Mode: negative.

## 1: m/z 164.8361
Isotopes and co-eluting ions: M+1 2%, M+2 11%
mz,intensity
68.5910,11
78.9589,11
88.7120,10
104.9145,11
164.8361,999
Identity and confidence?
Likely inorganic or metal-containing ion. A better scan would help confirm this. RT = 6.0 min Collision energy 57.

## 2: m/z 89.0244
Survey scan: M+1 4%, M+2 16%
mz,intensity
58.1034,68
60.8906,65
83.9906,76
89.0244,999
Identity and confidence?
Composition C3H5O3-; not identified further. A better scan would help confirm this. RT = 6.0 min Collision energy 57.

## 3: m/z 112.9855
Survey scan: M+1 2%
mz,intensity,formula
61.8467,12,
68.9957,999,CF3- (CO2 lost)
83.6351,12,
112.9859,36,precursor
Annotation?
[M-H]- of C2HF3O2; best candidate, uncertain: Trifluoroacetic acid, O=C(O)C(F)(F)F. Likely class: Carboxylic acids and derivatives. A better scan would help confirm this. RT = 6.0 min Collision energy 57.
Structure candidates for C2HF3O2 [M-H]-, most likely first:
Trifluoroacetic acid, O=C(O)C(F)(F)F (0.51)
2,2-difluoro-2-hydroxyacetyl fluoride, O=C(F)C(O)(F)F (0.08)
3,3,4-trifluorodioxetane, FC1OOC1(F)F (0.03)
something else (0.38)

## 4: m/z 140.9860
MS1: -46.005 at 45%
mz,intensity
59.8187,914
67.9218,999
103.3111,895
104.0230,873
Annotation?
Tentative composition C2H5O5S-. Another ion of the same compound would help confirm this. Much of the strong signal is not assigned to this ion. RT = 6.0 min Collision energy 57.

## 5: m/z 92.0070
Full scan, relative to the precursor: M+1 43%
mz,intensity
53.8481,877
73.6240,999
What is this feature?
Tentative composition C2H3O4-. The selected precursor is its M+1 isotope peak. RT = 6.0 min Collision energy 57.

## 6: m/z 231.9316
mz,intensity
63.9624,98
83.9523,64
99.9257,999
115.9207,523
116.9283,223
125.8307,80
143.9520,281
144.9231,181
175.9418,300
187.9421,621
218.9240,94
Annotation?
Likely inorganic or metal-containing ion. RT = 6.0 min Collision energy 57.

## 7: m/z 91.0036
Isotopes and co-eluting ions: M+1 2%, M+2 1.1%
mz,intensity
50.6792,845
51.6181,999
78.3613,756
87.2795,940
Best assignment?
Tentative composition C2H3O4-. A better scan would help confirm this. Much of the strong signal is not assigned to this ion. RT = 6.0 min Collision energy 57.

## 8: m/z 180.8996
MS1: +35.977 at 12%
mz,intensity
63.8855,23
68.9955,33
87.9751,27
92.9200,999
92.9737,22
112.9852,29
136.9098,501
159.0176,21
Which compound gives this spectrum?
Likely inorganic or metal-containing ion. A better scan would help confirm this. RT = 6.1 min Collision energy 57.

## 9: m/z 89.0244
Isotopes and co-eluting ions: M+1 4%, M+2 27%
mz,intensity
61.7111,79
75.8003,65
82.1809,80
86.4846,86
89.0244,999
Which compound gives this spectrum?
Tentative composition C3H5O3-. A better scan would help confirm this. RT = 6.1 min Collision energy 57.

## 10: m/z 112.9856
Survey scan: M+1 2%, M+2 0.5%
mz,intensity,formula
56.3911,13,
58.4546,16,
63.7771,14,
65.1329,15,
68.7810,13,
68.9957,999,CF3- (CO2 lost)
83.9163,16,
112.9856,29,precursor
Annotation?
[M-H]- of C2HF3O2; best candidate, uncertain: Trifluoroacetic acid, O=C(O)C(F)(F)F. Likely class: Carboxylic acids and derivatives. A better scan would help confirm this. RT = 6.1 min Collision energy 57.
Structure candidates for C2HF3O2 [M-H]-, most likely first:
Trifluoroacetic acid, O=C(O)C(F)(F)F (0.54)
2,2-difluoro-2-hydroxyacetyl fluoride, O=C(F)C(O)(F)F (0.09)
3,3,4-trifluorodioxetane, FC1OOC1(F)F (0.04)
something else (0.33)

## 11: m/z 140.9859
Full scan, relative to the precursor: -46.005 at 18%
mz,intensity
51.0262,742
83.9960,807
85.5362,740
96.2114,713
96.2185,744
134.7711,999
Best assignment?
Tentative composition C2H5O5S-. Another ion of the same compound would help confirm this. Much of the strong signal is not assigned to this ion. RT = 6.1 min Collision energy 57.

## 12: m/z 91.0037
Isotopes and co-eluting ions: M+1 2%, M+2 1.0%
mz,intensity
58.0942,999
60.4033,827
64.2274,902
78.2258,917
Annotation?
Tentative composition C2H3O4-. A better scan would help confirm this. Much of the strong signal is not assigned to this ion. RT = 6.1 min Collision energy 57.

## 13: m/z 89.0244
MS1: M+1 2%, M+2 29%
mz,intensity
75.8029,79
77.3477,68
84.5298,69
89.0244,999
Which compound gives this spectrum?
Composition C3H5O3-; not identified further. A better scan would help confirm this. RT = 6.1 min Collision energy 57.

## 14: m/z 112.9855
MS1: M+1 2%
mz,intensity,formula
50.0617,14,
54.5152,18,
59.8212,15,
68.9957,999,CF3- (CO2 lost)
98.4143,20,
112.9857,37,precursor
Annotation?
Ion C2F3O2-, likely [M-H]- of C2HF3O2; structure open. Likely class: Carboxylic acids and derivatives. A better scan would help confirm this. RT = 6.1 min Collision energy 57.
Structure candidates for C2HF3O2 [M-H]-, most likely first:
Trifluoroacetic acid, O=C(O)C(F)(F)F (0.48)
2,2-difluoro-2-hydroxyacetyl fluoride, O=C(F)C(O)(F)F (0.08)
difluoromethyl carbonofluoridate, O=C(F)OC(F)F (0.04)
something else (0.40)

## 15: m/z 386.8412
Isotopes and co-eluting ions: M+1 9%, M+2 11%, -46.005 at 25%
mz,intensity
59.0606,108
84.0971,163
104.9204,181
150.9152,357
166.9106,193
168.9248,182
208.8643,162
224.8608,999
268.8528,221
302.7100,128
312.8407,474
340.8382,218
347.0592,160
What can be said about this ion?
Likely inorganic or metal-containing ion. RT = 6.2 min Collision energy 57.

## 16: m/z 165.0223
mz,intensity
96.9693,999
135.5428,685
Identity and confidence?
Likely inorganic or metal-containing ion. A better scan would help confirm this. The spectrum may be mixed. RT = 6.2 min Collision energy 57.

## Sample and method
MS platform: Thermo Q Exactive HF hybrid Orbitrap
Run details: run type: blank
Title: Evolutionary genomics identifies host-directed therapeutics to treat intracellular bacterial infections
